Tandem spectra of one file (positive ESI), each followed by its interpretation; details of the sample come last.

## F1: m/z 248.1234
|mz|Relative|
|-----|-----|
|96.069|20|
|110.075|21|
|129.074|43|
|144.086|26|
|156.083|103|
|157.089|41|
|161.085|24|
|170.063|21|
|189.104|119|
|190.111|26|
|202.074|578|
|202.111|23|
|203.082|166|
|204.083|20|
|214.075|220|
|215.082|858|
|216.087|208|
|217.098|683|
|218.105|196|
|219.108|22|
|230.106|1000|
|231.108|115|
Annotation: Likely metal adduct ion. Observed at 2.5 min.

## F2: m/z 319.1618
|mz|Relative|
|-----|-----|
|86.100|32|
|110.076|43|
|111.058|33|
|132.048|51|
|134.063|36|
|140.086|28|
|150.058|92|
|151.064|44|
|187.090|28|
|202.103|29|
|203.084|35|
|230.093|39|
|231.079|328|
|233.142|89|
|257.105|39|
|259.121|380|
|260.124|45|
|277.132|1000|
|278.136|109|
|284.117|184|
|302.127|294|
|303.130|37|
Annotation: Likely metal adduct ion. Observed at 2.9 min.

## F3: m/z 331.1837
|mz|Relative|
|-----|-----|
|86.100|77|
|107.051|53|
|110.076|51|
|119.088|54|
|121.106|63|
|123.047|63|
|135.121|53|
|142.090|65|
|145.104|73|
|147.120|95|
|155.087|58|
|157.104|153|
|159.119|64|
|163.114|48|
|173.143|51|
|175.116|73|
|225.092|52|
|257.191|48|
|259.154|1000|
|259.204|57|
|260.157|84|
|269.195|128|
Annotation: Low-mass fragments fit 159.119 C12H15+, 155.087 C12H11+. Observed at 3.8 min.

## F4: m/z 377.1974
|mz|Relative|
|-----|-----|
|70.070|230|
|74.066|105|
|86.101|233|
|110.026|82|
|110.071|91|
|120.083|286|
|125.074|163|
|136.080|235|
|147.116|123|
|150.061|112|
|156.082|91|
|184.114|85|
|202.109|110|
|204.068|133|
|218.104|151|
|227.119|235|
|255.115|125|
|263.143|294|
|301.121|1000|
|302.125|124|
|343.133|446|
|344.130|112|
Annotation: Best ion formula, uncertain: C16H29N2O8+. A better scan would help confirm this. Much of the strong signal is not assigned to this ion. Observed at 3.0 min.

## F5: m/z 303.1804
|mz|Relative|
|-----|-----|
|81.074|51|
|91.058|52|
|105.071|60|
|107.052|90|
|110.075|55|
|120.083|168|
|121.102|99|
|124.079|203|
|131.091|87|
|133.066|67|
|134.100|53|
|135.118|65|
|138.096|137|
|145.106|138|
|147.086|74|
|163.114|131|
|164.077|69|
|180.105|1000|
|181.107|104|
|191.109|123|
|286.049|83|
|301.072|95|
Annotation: Low-mass fragments fit 135.118 C10H15+, 121.102 C9H13+, 105.071 C8H9+. Observed at 3.8 min.

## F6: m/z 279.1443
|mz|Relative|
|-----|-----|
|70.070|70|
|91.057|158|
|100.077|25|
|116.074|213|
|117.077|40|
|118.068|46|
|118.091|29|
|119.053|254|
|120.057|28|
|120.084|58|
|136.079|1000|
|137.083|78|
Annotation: Best ion formula, uncertain: C12H23O7+. The call may need more than this one scan. Much of the strong signal is not assigned to this ion. Observed at 1.9 min.

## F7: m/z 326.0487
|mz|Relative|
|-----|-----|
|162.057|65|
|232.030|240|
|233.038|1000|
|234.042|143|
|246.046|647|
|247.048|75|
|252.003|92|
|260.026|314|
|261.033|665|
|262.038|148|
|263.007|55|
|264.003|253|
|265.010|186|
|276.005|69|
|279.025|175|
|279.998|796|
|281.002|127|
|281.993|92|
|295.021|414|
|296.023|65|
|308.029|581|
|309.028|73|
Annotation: No annotation. Observed at 2.7 min.

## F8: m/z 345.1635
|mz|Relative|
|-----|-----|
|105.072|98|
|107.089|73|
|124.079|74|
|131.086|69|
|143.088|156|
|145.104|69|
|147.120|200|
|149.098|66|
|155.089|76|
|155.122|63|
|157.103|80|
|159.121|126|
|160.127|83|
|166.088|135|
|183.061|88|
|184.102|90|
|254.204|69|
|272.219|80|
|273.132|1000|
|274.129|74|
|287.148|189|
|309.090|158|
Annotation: Low-mass fragments fit 157.103 C12H13+, 149.098 C10H13O+. Observed at 3.9 min.

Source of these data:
Source: Mus musculus
Acquired on: impact
Preparation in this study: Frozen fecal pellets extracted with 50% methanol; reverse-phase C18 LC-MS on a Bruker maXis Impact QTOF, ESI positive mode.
Time: day 90 post-infection
Infection phase: post
Treatment: Trypanosoma cruzi infection (CL+Luc)
Material: feces
Method: LC-MS C18 positive ESI, maXis Impact
Latitude and longitude as deposited: 32.84 N, 117.26 W
Extract: 50% methanol
Health: Chagas disease (infected)
Accession: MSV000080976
